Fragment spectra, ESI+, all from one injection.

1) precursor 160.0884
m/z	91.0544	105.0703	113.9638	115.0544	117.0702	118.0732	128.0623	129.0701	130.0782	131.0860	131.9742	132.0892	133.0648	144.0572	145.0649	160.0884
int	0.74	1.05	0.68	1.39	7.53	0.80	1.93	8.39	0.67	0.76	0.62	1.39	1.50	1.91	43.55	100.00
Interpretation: Low-mass fragments fit 129.0701 C10H9+, 117.0702 C9H9+. Eluted at 4.6 min.

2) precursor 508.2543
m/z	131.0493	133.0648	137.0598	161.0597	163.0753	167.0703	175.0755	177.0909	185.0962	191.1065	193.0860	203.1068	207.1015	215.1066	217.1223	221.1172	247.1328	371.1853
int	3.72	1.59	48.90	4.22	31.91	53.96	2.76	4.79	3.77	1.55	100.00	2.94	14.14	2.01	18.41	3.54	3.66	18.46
ion	-	-	-	C10H9O2+	C10H11O2+	C9H11O3+	-	C11H13O2+	-	-	C11H13O3+	-	C12H15O3+	-	C14H17O2+	-	-	C22H27O5+
Interpretation: [M+NH4]+ of C26H34O9; best candidate, uncertain: COc1cc(CCC(CC(CCc2cc(OC)c(O)c(OC)c2)OC(C)=O)OC(C)=O)ccc1O. Likely class: Diarylheptanoids. Estimated probability 0.55. Eluted at 4.4 min.
Ranked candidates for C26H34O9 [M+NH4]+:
  COc1cc(CCC(CC(CCc2cc(OC)c(O)c(OC)c2)OC(C)=O)OC(C)=O)ccc1O, p=0.55
  something else, p=0.45

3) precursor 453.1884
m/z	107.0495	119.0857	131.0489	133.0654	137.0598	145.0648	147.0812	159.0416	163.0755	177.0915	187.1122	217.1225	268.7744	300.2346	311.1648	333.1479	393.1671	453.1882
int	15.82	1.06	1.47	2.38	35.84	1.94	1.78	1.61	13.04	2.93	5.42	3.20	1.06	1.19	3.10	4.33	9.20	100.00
ion	C7H7O+	-	C9H7O+	C9H9O+	-	C10H9O+	C10H11O+	C8H8NaO2+	C10H11O2+	C11H13O2+	C13H15O+	C14H17O2+	-	-	C20H23O3+	C20H22NaO3+	C22H26NaO5+ (loss of C2H4O2)	C24H30NaO7+ precursor
Interpretation: Tentative composition C24H30NaO7+. Estimated probability 0.87. Eluted at 4.4 min.
Ranked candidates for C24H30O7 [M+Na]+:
  COc1cc(CCC(CC(CCc2ccc(O)cc2)OC(C)=O)OC(C)=O)ccc1O, p=0.16
  COc1ccc(CCC(CC(CCc2ccc(O)cc2)OC(C)=O)OC(C)=O)cc1O (in silico), p=0.05
  something else, p=0.79

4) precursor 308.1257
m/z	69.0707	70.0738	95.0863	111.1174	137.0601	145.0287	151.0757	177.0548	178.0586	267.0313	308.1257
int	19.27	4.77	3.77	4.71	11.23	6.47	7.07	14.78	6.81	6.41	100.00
ion	C5H9+	-	C7H11+	C8H15+	-	C9H5O2+	C9H11O2+	C10H9O3+	-	-	C17H19NNaO3+ precursor
Interpretation: Tentative composition C17H19NNaO3+. Another ion of the same compound would help confirm this. Estimated probability 0.86. Eluted at 4.6 min.

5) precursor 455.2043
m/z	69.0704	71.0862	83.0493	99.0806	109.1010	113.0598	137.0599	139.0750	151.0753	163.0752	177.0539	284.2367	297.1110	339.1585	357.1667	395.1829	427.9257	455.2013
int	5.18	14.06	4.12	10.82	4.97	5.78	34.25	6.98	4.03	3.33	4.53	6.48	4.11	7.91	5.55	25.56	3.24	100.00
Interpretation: Neutral losses: C2H4O2 to 395.1829. Low-mass fragments fit 113.0598 C6H9O2+, 109.1010 C8H13+, 99.0806 C6H11O+, 83.0493 C5H7O+, 71.0862 C5H11+, 69.0704 C5H9+. Eluted at 4.7 min.

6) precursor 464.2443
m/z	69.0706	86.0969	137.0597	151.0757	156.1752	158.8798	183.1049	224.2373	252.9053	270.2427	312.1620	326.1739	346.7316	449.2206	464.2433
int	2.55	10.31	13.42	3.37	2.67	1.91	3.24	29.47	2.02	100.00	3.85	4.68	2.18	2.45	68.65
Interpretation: Low-mass fragments fit 86.0969 C5H12N+. Ranked ion formulas (unconfirmed): C23H39NNaO5S+ (89% of fragment height). Eluted at 4.6 min.

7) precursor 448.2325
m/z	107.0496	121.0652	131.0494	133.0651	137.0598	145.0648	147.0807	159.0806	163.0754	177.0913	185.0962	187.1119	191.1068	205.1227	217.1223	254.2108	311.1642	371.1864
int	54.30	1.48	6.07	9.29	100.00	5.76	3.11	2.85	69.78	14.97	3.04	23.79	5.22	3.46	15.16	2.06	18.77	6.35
ion	C7H7O+	-	C9H7O+	C9H9O+	-	C10H9O+	-	-	C10H11O2+	C11H13O2+	-	C13H15O+	C12H15O2+	-	C14H17O2+	-	C20H23O3+	C22H27O5+ (loss of C2H7NO2)
Interpretation: Tentatively COc1cc(CCC(CC(CCc2ccc(O)cc2)OC(C)=O)OC(C)=O)ccc1O or a related isomer (C24H30O7, [M+NH4]+). Estimated probability 0.52. Eluted at 4.4 min.
Ranked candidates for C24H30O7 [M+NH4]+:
  COc1cc(CCC(CC(CCc2ccc(O)cc2)OC(C)=O)OC(C)=O)ccc1O, p=0.44
  something else, p=0.56

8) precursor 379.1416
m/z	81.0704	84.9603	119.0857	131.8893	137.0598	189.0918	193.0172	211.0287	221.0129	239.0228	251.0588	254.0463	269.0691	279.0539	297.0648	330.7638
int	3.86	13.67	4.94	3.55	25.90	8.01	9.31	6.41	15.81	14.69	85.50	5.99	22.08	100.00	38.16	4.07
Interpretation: Likely metal adduct ion. Estimated probability 0.69. Eluted at 4.4 min.

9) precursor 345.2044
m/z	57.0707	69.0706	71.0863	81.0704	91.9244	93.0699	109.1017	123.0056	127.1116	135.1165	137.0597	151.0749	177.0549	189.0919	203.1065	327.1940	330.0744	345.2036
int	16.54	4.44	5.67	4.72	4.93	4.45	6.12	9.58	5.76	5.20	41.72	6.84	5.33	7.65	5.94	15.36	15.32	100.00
ion	C4H9+	C5H9+	C5H11+	C6H9+	-	C7H9+	C8H13+	C4H4NaO3+	C8H15O+	C10H15+	-	C9H11O2+	C10H9O3+	C12H13O2+	C13H15O2+	C19H28NaO3+ (loss of H2O)	-	C19H30NaO4+ precursor
Interpretation: Tentative composition C19H30NaO4+. Another ion of the same compound would help confirm this. Estimated probability 0.72. Eluted at 4.6 min.

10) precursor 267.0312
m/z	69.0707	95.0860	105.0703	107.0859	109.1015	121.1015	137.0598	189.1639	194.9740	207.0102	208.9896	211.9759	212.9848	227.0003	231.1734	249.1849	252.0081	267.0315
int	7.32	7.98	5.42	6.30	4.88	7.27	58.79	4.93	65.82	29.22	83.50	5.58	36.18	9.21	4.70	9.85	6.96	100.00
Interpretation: Neutral losses: C2H4O2 to 207.0102. Low-mass fragments fit 105.0703 C8H9+. Eluted at 4.4 min.

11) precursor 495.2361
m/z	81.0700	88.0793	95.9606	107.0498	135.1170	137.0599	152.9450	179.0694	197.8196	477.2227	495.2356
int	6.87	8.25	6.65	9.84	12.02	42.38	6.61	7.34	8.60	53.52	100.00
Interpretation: Low-mass fragments fit 135.1170 C10H15+, 107.0498 C7H7O+, 81.0700 C6H9+. Eluted at 4.7 min.

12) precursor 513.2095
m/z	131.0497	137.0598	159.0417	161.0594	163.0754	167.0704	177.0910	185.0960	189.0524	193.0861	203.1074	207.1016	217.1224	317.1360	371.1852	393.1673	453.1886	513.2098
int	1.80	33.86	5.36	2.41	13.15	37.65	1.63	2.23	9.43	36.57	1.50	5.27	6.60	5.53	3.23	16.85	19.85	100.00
ion	C9H7O+	-	C8H8NaO2+	C10H9O2+	C10H11O2+	C9H11O3+	C11H13O2+	C13H13O+	C9H10NaO3+	C11H13O3+	-	C12H15O3+	C14H17O2+	C16H22NaO5+	C22H27O5+	C22H26NaO5+	C24H30NaO7+ (loss of C2H4O2)	C26H34NaO9+ precursor
Interpretation: [M+Na]+ of C26H34O9; best candidate, uncertain: COc1cc(CCC(CC(CCc2cc(OC)c(O)c(OC)c2)OC(C)=O)OC(C)=O)ccc1O. Likely class: Diarylheptanoids. Estimated probability 0.64. Eluted at 4.4 min.
Ranked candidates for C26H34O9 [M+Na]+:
  COc1cc(CCC(CC(CCc2cc(OC)c(O)c(OC)c2)OC(C)=O)OC(C)=O)ccc1O, p=0.64
  something else, p=0.36

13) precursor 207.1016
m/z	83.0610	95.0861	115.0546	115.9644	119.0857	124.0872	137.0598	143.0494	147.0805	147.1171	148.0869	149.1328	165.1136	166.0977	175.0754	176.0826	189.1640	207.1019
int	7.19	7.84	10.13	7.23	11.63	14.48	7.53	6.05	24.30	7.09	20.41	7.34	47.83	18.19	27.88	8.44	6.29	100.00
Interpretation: The ion is C12H15O3+. Eluted at 4.5 min.

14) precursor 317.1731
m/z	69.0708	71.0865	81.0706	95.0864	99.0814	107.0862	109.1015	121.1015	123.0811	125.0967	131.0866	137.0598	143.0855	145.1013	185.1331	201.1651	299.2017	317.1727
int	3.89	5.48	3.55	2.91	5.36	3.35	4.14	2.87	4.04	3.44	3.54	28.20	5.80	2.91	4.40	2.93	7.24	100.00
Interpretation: Low-mass fragments fit 145.1013 C11H13+, 143.0855 C11H11+, 125.0967 C8H13O+, 123.0811 C8H11O+, 121.1015 C9H13+, 109.1015 C8H13+, 107.0862 C8H11+, 81.0706 C6H9+. Eluted at 4.6 min.

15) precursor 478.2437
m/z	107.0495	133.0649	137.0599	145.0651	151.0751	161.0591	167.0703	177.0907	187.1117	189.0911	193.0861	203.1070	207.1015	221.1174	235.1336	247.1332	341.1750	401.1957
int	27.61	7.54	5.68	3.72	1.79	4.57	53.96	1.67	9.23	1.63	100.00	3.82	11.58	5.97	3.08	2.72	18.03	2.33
ion	C7H7O+ hydroxybenzyl	C9H9O+	-	-	-	C10H9O2+	C9H11O3+ from *Cc1cc(OC)c(O)c(OC)c1	-	C13H15O+	-	C11H13O3+ from *C(CCc1ccc(O)cc1)OC(C)=O	-	C12H15O3+ from *CC(CCc1ccc(O)cc1)OC(C)=O	C13H17O3+	-	-	C21H25O4+	-
Interpretation: Likely COc1cc(CCC(CC(CCc2ccc(O)cc2)OC(C)=O)OC(C)=O)cc(OC)c1O (C25H32O8, [M+NH4]+). Likely class: Diarylheptanoids. Estimated probability 0.82. Eluted at 4.4 min.
Ranked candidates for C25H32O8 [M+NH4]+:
  COc1cc(CCC(CC(CCc2ccc(O)cc2)OC(C)=O)OC(C)=O)cc(OC)c1O, p=0.82
  something else, p=0.18

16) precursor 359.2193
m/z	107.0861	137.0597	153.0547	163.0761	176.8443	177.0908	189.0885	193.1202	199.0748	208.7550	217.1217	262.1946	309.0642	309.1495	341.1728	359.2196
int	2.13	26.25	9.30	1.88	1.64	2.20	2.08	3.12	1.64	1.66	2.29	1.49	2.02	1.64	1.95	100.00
ion	C8H11+	-	C8H9O3+	C10H11O2+	-	C11H13O2+	C10H14NaO2+	C10H18NaO2+	-	-	-	-	-	-	-	C20H32NaO4+ precursor
Interpretation: Tentative composition C20H32NaO4+. Estimated probability 0.77. Eluted at 4.5 min.

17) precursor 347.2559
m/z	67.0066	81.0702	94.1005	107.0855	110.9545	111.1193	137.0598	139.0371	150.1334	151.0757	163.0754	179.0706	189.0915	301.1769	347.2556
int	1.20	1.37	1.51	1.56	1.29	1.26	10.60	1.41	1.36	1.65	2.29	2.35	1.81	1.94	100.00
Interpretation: Low-mass fragments fit 107.0855 C8H11+, 81.0702 C6H9+. Ranked ion formulas (unconfirmed): C20H36NaO3+ (64% of fragment height). Eluted at 4.7 min.

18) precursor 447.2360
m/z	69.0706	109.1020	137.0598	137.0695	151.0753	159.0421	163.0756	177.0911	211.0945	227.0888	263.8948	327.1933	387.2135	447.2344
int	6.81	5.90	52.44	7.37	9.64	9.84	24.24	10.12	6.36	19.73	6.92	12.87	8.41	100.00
ion	C5H9+	C8H13+	-	-	C9H11O2+	C8H8NaO2+	C10H11O2+	C11H13O2+	C9H16NaO4+	C9H16NaO5+	-	C19H28NaO3+	C21H32NaO5+ (loss of C2H4O2)	C23H36NaO7+ precursor
Interpretation: Tentative composition C23H36NaO7+. Estimated probability 0.67. Eluted at 4.5 min.

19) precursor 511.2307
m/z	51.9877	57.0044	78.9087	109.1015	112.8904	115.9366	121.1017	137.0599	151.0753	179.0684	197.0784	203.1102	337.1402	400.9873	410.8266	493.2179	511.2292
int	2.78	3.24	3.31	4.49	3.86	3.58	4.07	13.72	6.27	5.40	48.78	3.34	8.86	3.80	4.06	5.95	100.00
ion	-	-	-	C8H13+	-	-	C9H13+	-	C9H11O2+	C8H12NaO3+	C8H14NaO4+	-	-	-	-	-	C27H36NaO8+ precursor
Interpretation: Tentative composition C27H36NaO8+. Estimated probability 0.88. Eluted at 4.6 min.

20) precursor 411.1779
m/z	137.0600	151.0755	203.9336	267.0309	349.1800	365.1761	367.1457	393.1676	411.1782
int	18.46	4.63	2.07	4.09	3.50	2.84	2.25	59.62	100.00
ion	-	C9H11O2+	-	-	-	-	-	C22H26NaO5+ (loss of H2O)	C22H28NaO6+ precursor
Interpretation: Tentative composition C22H28NaO6+. Estimated probability 0.72. Eluted at 4.6 min.

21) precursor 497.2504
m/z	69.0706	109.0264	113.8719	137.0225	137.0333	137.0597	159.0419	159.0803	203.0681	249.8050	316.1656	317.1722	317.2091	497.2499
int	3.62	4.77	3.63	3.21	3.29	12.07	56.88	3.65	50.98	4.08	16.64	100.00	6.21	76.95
ion	-	C4H6NaO2+	-	-	-	-	C8H8NaO2+	-	C10H12NaO3+	-	C17H25NaO4+•	C17H26NaO4+	C18H30NaO3+	C27H38NaO7+ precursor
Interpretation: Tentative composition C27H38NaO7+. Estimated probability 0.74. Eluted at 4.5 min.

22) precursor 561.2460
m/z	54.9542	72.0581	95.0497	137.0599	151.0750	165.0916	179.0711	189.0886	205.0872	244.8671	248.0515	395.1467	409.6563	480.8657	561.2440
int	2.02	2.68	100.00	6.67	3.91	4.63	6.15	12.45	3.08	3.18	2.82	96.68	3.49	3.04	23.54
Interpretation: Ranked ion formulas (unconfirmed): C31H38NaO8+ (73% of fragment height). Top candidate: [M+Na]+ of C31H38O8. Assuming C31H38NaO8+: main product ions: 395.1467 C21H24NaO6+, 189.0886 C10H14NaO2+, 179.0711 C10H11O3+, 165.0916 C10H13O2+, 95.0497 C6H7O+. Eluted at 4.6 min.

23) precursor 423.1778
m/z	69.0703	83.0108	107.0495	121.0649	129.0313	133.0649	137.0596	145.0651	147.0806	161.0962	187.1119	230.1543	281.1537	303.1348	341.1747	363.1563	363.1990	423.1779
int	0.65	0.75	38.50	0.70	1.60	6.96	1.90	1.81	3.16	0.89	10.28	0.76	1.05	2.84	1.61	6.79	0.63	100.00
ion	-	-	C7H7O+	-	C7H6NaO+	C9H9O+	-	C10H9O+	C10H11O+	-	C13H15O+	-	-	-	C21H25O4+ (loss of C2H3NaO2)	C21H24NaO4+ (loss of C2H4O2)	-	C23H28NaO6+ precursor
Interpretation: Tentative composition C23H28NaO6+. Estimated probability 0.77. Eluted at 4.4 min.

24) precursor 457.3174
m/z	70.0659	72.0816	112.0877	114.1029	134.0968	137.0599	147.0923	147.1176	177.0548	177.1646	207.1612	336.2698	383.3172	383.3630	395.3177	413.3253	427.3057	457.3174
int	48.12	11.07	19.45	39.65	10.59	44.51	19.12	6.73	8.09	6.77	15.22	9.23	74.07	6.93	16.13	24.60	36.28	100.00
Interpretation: Neutral losses: C2H2O3 to 383.3172. Low-mass fragments fit 147.1176 C11H15+, 147.0923 C9H11N2+, 134.0968 C9H12N+, 114.1029 C5H12N3+. Eluted at 4.5 min.

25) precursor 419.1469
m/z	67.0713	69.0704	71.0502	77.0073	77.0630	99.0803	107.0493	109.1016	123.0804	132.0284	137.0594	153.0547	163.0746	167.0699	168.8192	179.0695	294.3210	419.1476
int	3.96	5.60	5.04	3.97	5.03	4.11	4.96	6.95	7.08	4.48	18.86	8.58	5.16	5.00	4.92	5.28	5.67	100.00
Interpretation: Low-mass fragments fit 153.0547 C8H9O3+, 123.0804 C8H11O+, 109.1016 C8H13+, 107.0493 C7H7O+, 99.0803 C6H11O+, 69.0704 C5H9+. Eluted at 4.5 min.

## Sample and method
Source given for the study: Homo sapiens
Mass spectrometer: Q Exactive
Method: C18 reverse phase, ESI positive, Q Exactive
Extract: methanol-water (1:1)
Material: food: ginger
Title: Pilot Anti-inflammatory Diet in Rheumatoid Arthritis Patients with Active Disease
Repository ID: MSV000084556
